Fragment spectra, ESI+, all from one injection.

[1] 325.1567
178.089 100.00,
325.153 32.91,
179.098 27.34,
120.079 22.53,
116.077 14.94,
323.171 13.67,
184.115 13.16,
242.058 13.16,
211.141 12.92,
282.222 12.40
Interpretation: Ion formula probably C19H21N2O3+. A better scan would help confirm this. Much of the strong signal is not assigned to this ion. Eluted at 4.0 min.

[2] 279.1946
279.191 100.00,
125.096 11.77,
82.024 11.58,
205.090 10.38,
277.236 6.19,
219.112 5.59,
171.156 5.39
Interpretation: Ion formula probably C15H28NaO3+. This ion alone may not settle the call. Eluted at 5.5 min.

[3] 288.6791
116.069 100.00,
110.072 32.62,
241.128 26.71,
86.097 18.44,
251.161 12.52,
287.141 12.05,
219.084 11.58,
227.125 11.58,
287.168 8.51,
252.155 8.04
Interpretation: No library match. Formula: undetermined. Low-mass fragments fit 86.097 C5H12N+. Commonly read as 86.097 (leucine or isoleucine immonium), though other structures fit. Eluted at 4.4 min.

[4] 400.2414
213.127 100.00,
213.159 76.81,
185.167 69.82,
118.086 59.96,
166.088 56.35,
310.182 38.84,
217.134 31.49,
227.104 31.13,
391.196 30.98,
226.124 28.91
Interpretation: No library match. Formula: undetermined. Low-mass fragments fit 118.086 C5H12NO2+. Eluted at 3.4 min.

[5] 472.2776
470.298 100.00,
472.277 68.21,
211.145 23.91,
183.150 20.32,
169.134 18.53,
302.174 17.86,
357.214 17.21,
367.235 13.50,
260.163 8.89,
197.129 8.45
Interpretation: Ion C21H38N5O7+, likely [M+H]+ of C21H37N5O7; structure open. Eluted at 2.2 min.
Peak assignments: 472.277 C21H38N5O7+ precursor; 367.235 C18H31N4O4+; 357.214 C16H29N4O5+; 211.145 C11H19N2O2+; 197.129 C10H17N2O2+; 183.150 C10H19N2O+; 169.134 C9H17N2O+

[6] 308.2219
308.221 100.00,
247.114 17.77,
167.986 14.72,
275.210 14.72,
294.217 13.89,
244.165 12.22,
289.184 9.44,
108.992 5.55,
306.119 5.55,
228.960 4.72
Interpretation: Ion formula C16H31NNaO3+; adduct and structure open. This ion alone may not settle the call. Eluted at 5.7 min.

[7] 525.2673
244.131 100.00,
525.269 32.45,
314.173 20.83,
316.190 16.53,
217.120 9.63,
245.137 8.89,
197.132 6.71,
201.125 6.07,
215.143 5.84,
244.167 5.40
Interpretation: Ion C23H37N6O8+, likely [M+H]+ of C23H36N6O8; structure open. Likely class: Polypeptides. A better scan would help confirm this. Eluted at 2.4 min.
Peak assignments: 525.269 C23H37N6O8+ precursor; 316.190 C19H26NO3+; 215.143 C15H19O+; 197.132 C15H17+

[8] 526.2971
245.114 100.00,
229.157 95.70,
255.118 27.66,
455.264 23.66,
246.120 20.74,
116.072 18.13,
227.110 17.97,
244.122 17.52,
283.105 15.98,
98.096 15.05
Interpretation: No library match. Formula: undetermined. Low-mass fragments fit 116.072 C5H10NO2+, 98.096 C6H12N+. Eluted at 3.9 min.

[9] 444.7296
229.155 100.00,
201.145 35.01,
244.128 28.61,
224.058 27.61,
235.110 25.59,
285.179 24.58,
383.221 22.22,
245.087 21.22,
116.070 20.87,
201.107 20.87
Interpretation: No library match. Formula: undetermined. Low-mass fragments fit 116.070 C5H10NO2+. Eluted at 4.5 min.

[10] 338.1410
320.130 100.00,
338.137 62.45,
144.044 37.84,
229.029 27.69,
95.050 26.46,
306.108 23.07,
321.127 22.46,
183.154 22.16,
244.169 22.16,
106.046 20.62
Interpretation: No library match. Formula: undetermined. Neutral losses: H2O to 320.130. Eluted at 4.4 min.

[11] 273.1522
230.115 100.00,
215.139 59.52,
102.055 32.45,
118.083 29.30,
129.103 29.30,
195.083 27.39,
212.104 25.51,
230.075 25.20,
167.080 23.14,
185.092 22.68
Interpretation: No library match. Formula: undetermined. Low-mass fragments fit 102.055 C4H8NO2+. Eluted at 1.7 min.

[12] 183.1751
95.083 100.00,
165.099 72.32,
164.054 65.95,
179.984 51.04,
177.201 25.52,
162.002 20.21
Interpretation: Ion formula probably C12H23O+. A better scan would help confirm this. Much of the strong signal is not assigned to this ion. Eluted at 6.3 min.

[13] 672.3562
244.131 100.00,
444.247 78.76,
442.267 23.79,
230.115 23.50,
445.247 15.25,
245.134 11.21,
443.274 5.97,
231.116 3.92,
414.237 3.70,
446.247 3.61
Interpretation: Ion C29H50N7O11+, likely [M+H]+ of C29H49N7O11; structure open. Eluted at 1.5 min.

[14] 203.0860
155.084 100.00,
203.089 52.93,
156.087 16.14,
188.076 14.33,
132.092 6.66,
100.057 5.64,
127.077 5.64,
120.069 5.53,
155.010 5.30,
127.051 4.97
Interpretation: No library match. Candidate ion formulas, none certain: C16H11+ (27% of fragment height); C13H15S+ (34% of fragment height). Neutral losses: CH4S to 155.084. Eluted at 1.6 min.

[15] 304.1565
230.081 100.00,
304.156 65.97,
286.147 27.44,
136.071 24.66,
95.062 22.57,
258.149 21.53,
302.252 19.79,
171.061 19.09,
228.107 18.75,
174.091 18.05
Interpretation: Ion formula probably C17H22NO4+. A better scan would help confirm this. Eluted at 4.0 min.
Peak assignments: 304.156 C17H22NO4+ precursor; 286.147 C17H20NO3+ loss of H2O; 258.149 C16H20NO2+ loss of CH2O2; 230.081 C13H12NO3+ loss of C4H10O; 174.091 C11H12NO+
Chance of each structure for C17H21NO4 [M+H]+: Hydromorphinol, CN1CCC23c4c5ccc(O)c4OC2C(O)CCC3(O)C1C5 0.11; CCCCOC=c1cc2c(cc1CC)=C(O)C(C(=O)O)=CN2 0.03; something else 0.86

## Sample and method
Organism or sample type: Staphylococcus hominis
Acquired on: maXis
Preparation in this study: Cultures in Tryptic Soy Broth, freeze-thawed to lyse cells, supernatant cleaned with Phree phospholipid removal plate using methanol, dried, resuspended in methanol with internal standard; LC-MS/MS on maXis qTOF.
Run details: material: bacterial culture supernatant extract; setting: healthy human skin isolate; medium: Tryptic Soy Broth; extract: methanol
Data set: Staphylococcus healthy skin isolates
